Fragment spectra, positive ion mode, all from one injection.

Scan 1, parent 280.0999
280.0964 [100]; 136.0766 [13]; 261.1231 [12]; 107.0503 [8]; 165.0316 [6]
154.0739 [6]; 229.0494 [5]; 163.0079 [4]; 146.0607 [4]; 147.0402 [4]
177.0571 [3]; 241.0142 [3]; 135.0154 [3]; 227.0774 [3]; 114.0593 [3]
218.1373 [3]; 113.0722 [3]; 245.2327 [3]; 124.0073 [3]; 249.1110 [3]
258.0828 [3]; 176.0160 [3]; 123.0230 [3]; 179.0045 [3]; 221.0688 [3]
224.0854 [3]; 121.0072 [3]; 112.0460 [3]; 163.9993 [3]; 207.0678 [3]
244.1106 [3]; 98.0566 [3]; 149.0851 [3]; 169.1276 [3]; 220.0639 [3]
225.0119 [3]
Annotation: Fragments with one fitting formula: 113.0722 C5H9N2O+. tR 2.1 min.

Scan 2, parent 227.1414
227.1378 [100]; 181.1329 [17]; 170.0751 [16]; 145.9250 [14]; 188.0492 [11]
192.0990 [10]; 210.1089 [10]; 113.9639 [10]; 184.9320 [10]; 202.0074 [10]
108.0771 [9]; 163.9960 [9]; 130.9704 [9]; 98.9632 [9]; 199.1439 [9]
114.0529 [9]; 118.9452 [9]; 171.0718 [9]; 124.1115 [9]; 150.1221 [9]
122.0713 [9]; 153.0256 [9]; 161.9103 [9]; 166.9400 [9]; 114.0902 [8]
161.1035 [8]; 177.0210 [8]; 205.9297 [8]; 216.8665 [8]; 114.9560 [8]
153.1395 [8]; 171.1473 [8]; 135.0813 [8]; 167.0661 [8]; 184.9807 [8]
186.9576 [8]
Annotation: Tentative composition C11H19N2O3+. This scan alone may not settle the call. tR 2.2 min.

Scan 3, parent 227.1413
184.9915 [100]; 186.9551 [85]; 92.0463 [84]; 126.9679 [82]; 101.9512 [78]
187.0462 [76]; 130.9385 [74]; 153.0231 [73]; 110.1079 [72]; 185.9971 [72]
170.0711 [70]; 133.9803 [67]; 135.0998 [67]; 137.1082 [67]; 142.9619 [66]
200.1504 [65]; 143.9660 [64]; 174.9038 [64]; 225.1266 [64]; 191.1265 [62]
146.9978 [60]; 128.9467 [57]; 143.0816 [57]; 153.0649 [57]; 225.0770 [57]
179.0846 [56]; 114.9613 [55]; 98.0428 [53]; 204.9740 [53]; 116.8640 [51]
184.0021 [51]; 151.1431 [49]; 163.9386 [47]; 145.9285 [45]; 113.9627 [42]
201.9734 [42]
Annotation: Tentative composition C11H19N2O3+. This scan alone may not settle the call. Some main peaks are unassigned, so the spectrum may be mixed. tR 2.3 min.

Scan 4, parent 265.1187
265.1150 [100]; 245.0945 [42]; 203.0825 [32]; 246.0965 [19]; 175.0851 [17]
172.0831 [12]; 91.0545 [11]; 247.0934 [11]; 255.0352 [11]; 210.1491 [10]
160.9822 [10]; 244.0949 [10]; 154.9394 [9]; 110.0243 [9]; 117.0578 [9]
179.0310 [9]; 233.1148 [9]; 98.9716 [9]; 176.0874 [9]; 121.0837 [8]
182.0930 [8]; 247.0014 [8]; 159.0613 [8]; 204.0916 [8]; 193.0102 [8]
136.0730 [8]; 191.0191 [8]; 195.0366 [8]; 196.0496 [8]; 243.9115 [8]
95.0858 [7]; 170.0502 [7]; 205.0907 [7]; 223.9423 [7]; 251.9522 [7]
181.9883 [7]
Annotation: Tentative composition C11H18N2NaO4+. This ion alone may not settle the call. tR 2.5 min.

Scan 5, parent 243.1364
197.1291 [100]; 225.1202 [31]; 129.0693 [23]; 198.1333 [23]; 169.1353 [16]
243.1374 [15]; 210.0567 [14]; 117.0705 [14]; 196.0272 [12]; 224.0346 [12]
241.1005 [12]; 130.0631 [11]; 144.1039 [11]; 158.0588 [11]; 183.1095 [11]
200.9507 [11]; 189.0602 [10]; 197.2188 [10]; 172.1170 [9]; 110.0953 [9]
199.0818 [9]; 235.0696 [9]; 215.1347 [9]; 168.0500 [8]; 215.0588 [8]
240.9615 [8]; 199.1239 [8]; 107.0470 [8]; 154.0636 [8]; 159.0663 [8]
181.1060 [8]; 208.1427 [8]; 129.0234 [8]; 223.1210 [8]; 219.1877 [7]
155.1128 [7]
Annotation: Composition C11H19N2O4+; not identified further. This scan alone may not settle the call. tR 2.5 min.

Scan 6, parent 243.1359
197.1277 [100] <C10H17N2O2+>; 225.1235 [77] <C11H17N2O3+>; 226.1353 [12]; 198.1324 [10]; 113.1102 [8]
129.0645 [8] <C5H9N2O2+>; 91.0579 [8]; 180.1231 [8]; 218.0108 [8]; 124.9954 [8]
203.0268 [8]; 232.0495 [8]; 153.1050 [8]; 180.0977 [8]; 201.0523 [8]
166.0488 [8] <C8H8NO3+>; 189.1341 [8]; 161.0629 [7]; 138.9177 [7]; 239.0192 [7]
241.2180 [7]; 227.1206 [7]; 243.1367 [6]; 141.0665 [6] <C6H9N2O2+>; 207.1422 [6]
198.1618 [6]; 162.1154 [5]; 154.9988 [5]; 162.0900 [5] <C10H12NO+>; 241.1655 [5]
173.0425 [5]; 127.1158 [4]; 225.2486 [4]; 141.1053 [4]; 197.1853 [4]
112.1133 [3]
Annotation: C11H19N2O4+; most likely C11H18N2O4 as [M+H]+. No structure assigned. Confidence 0.75. tR 2.6 min.

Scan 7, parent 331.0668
303.0681 [100] <C16H13ClFN2O+>; 313.0514 [82] <C17H11ClFN2O+>; 251.0808 [79] <C15H11N2O2+>; 237.0542 [73]; 255.0662 [66]
285.0553 [52]; 301.0309 [31]; 267.0455 [30]; 252.0837 [27]; 219.0434 [24]
329.0239 [21]; 245.0595 [19]; 291.0710 [17]; 273.0715 [17]; 263.0805 [16] <C16H11N2O2+>
268.0524 [14]; 169.9698 [13]; 287.9900 [13]; 283.0186 [12]; 315.0097 [12]
207.0531 [11] <C13H7N2O+>; 189.0411 [11]; 260.9071 [11]; 261.0799 [11] <C17H10FN2+>; 99.9536 [10]
285.7990 [10]; 216.9573 [10]; 202.0214 [10]; 257.0759 [10]; 241.0636 [10] <C15H10FO2+>
162.0503 [10]; 260.8396 [10]; 287.0688 [10]; 289.7187 [10]; 298.1527 [10]
273.9865 [9]
Annotation: Tentative composition C17H13ClFN2O2+. This scan alone may not settle the call. Confidence 0.70. tR 2.7 min.

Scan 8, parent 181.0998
181.0973 [100] <C9H13N2O2+ precursor>; 125.0701 [28] <C6H9N2O+>; 135.0913 [16] <C8H11N2+>; 153.1002 [9] <C8H13N2O+>; 122.0842 [6]
136.0989 [4]; 121.0773 [4] <C7H9N2+>; 126.0728 [4]; 141.9575 [3]; 162.9679 [3]
163.0879 [3] <C9H11N2O+>; 96.0450 [3] <C5H6NO+>; 145.0642 [2]; 125.0243 [2]; 112.0122 [2]
144.0401 [2]; 108.0791 [2] <C7H10N+>; 161.0414 [2]; 101.9532 [2]; 122.0360 [2]
179.1177 [2]; 110.0285 [2]; 102.9145 [2]; 99.9357 [2]; 114.0494 [2]
112.0396 [2] <C5H6NO2+>; 135.0350 [2]; 154.1057 [2]; 164.0931 [2]; 118.9449 [2]
118.0545 [2]; 128.0060 [2]; 137.1034 [2]; 126.9700 [2]; 151.0207 [2]
166.0155 [2]
Annotation: Tentative composition C9H13N2O2+. This scan alone may not settle the call. Confidence 0.85. tR 2.7 min.

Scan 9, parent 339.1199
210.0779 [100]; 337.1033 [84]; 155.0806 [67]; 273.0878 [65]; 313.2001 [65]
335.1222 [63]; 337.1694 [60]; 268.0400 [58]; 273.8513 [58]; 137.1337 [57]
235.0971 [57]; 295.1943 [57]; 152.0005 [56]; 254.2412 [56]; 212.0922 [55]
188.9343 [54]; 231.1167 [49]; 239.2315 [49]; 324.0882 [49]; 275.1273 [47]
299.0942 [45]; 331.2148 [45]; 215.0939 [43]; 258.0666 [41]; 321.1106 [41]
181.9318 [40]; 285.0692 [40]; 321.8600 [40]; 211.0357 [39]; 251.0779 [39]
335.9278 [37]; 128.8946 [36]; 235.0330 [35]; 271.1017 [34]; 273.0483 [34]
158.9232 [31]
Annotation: Candidate ion formulas, none certain: C19H19N2O2S+ 0.14. Losses from the precursor: C5H7NO3 to 210.0779. Fragments with one fitting formula: 137.1337 C10H17+. tR 2.8 min.

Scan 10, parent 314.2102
201.1229 [100] <C9H17N2O3+>; 314.2070 [61] <C15H28N3O4+ precursor>; 197.1275 [56] <C10H17N2O2+>; 155.1147 [33]; 112.1097 [23]
205.0195 [16]; 169.1357 [15]; 98.0962 [14] <C6H12N+>; 271.1673 [14] <C13H23N2O4+>; 255.9705 [13]
125.0599 [13] <C7H9O2+>; 179.1189 [12] <C10H15N2O+>; 268.2063 [12]; 223.9274 [12]; 286.2195 [12]
112.0628 [11]; 169.0758 [11] <C11H9N2+>; 244.8947 [11]; 126.0905 [11] <C7H12NO+>; 156.1220 [11]
197.0735 [11]; 149.0632 [10]; 216.1723 [10]; 243.1165 [10]; 230.8898 [10]
271.1378 [10]; 284.1560 [10]; 238.1093 [10]; 276.9857 [10]; 288.1115 [10]
198.1300 [10]; 285.1700 [10]; 311.2520 [10]; 184.9481 [9]; 223.9542 [9]
253.1983 [9]
Annotation: Tentative composition C15H28N3O4+. This scan alone may not settle the call. Confidence 0.86. tR 2.9 min.
Chance of each structure for C15H27N3O4 [M+H]+: CC(C)CC(N)C(=O)N1CCC(C(=O)NC(C)C(=O)O)CC1 0.15; other 0.85

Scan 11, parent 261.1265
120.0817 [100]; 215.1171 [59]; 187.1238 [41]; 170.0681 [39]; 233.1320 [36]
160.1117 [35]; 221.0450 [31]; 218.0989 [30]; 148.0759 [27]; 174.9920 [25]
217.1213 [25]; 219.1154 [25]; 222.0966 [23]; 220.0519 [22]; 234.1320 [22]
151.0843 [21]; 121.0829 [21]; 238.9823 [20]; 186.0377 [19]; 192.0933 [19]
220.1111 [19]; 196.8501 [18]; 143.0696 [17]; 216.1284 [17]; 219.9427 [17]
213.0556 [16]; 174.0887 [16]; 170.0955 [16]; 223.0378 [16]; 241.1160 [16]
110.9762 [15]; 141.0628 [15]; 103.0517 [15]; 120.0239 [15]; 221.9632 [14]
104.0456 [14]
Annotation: Tentative composition C14H17N2O3+. This scan alone may not settle the call. tR 2.9 min.

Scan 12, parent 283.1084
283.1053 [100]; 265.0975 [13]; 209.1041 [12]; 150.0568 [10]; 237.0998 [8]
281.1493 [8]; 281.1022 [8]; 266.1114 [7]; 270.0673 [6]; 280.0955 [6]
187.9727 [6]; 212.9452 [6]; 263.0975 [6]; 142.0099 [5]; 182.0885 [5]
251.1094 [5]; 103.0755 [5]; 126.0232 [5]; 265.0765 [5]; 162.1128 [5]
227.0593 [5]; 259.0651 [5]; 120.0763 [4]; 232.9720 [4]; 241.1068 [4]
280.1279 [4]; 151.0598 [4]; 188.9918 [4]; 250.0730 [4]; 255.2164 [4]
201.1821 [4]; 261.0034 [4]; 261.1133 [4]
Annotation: Tentative composition C16H15N2O3+. tR 3.1 min.

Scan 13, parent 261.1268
261.1234 [100] <C14H17N2O3+ precursor>; 120.0809 [36] <C8H10N+>; 170.0683 [22]; 114.0539 [8] <C5H8NO2+>; 233.1267 [5] <C13H17N2O2+>
121.0828 [4]; 170.0962 [4] <C12H12N+>; 103.0540 [3] <C8H7+>; 107.0485 [3] <C7H7O+>; 171.0698 [2]
169.0591 [2] <C7H9N2O3+>; 235.1404 [2]; 136.0767 [2] <C8H10NO+>; 91.0546 [2] <C7H7+>; 131.0503 [1] <C9H7O+>
124.0618 [1]; 234.1266 [1]; 141.0641 [1]; 148.0726 [1]; 171.1005 [1]
105.0716 [1]; 187.1233 [1]; 168.0815 [1]; 157.0962 [1]; 142.0717 [1]
160.0732 [1]; 193.0378 [1]
Annotation: C14H17N2O3+; most likely C14H16N2O3 as [M+H]+. No structure assigned. This scan alone may not settle the call. Confidence 0.82. tR 3.1 min.
Chance of each structure for C14H16N2O3 [M+H]+: cyclo(Phe-4-Hyp), O=C1C(Cc2ccccc2)N=C(O)C2CC(O)CN12 0.17; cyclo(-L-Phe-D-6-Hyp), O=C1C(Cc2ccccc2)N=C(O)C2(O)CCCN12 0.03; other 0.80

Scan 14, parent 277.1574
277.1543 [100] <C15H21N2O3+ precursor>; 136.0756 [59] <C8H10NO+>; 107.0496 [41] <C7H7O+>; 171.1126 [38] <C8H15N2O2+>; 204.1379 [20] <C13H18NO+>
249.1598 [19] <C14H21N2O2+>; 137.0835 [15]; 108.0522 [12]; 148.0797 [10]; 114.0902 [10] <C6H12NO+>
247.1169 [10]; 119.0477 [9] <C8H7O+>; 250.1636 [8]; 91.0551 [8] <C7H7+>; 184.0048 [7]
92.0596 [7]; 217.9492 [7]; 232.1340 [6] <C14H18NO2+>; 108.0833 [6]; 140.9164 [6]
246.0329 [6]; 109.0537 [6]; 126.0895 [6] <C7H12NO+>; 244.0391 [6]; 123.0804 [6] <C8H11O+>
175.1170 [6]; 189.9726 [6]; 233.1234 [6]; 107.0681 [6] <C4H11O3+>; 134.9356 [6]
135.0697 [6]; 205.1387 [6]; 120.0436 [6] <C7H6NO+>; 149.0219 [6] <C8H5O3+>; 168.9155 [6]
264.1053 [5]
Annotation: [M+H]+ of C15H20N2O3; a weak lead is Cyclo(Tyr-Leu), CC(C)CC1NC(=O)C(Cc2ccc(O)cc2)NC1=O or something close to it. Likely class: Carboxylic acids and derivatives. Confidence 0.55. tR 3.1 min.
Chance of each structure for C15H20N2O3 [M+H]+: Cyclo(Tyr-Leu), CC(C)CC1NC(=O)C(Cc2ccc(O)cc2)NC1=O 0.55; CCC(C)C1NC(=O)C(Cc2ccc(O)cc2)NC1=O 0.16; other 0.29

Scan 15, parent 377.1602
216.0895 [100]; 377.1559 [73] <C16H21N6O5+ precursor>; 217.0878 [25]; 227.0773 [22] <C8H11N4O4+>; 345.1309 [20] <C15H17N6O4+>
202.0741 [17]; 332.0472 [17]; 219.1112 [16] <C12H15N2O2+>; 351.1228 [15]; 282.0999 [15] <C14H12N5O2+>
254.9208 [14]; 257.1244 [14] <C10H17N4O4+>; 313.2072 [14]; 233.0632 [14]; 292.9862 [14]
153.0501 [14]; 295.1924 [13]; 331.1148 [13] <C14H15N6O4+>; 278.0201 [13]; 304.0612 [13]
347.1297 [13]; 246.0733 [13] <C13H12NO4+>; 255.0257 [13]; 282.0631 [13] <C13H8N5O3+>; 335.8076 [13]
285.1096 [13] <C13H13N6O2+>; 313.1051 [12] <C14H13N6O3+>; 349.1467 [12]; 331.2151 [12]; 341.2451 [12]
256.9585 [12]; 277.1547 [12]; 320.1379 [11] <C14H18N5O4+>; 252.0533 [11]; 361.1100 [11]
371.1516 [11]
Annotation: [M+H]+ of C16H20N6O5; best candidate, uncertain: COC(=O)NC(CCc1c(C)nc2n(C)c3nc[nH]c3c(=O)n12)C(=O)OC. This scan alone may not settle the call. Confidence 0.62. tR 3.5 min.
Chance of each structure for C16H20N6O5 [M+H]+: COC(=O)NC(CCc1c(C)nc2n(C)c3nc[nH]c3c(=O)n12)C(=O)OC 0.62; other 0.38

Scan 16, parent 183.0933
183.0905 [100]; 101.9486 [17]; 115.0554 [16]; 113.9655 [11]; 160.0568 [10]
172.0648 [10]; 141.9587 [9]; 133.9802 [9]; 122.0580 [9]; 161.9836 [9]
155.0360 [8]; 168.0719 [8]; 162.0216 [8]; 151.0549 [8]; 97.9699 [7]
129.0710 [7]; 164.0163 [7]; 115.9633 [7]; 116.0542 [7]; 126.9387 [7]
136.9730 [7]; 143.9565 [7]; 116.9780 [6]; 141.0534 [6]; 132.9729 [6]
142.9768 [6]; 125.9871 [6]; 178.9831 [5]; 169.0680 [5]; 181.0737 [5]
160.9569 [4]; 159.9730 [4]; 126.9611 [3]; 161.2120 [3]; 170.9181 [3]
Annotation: Tentative composition C12H11N2+. This scan alone may not settle the call. tR 3.5 min.

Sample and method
Sample origin: Streptococcus sp. C150
Acquired on: maXis
Material: biofilm extract
Title: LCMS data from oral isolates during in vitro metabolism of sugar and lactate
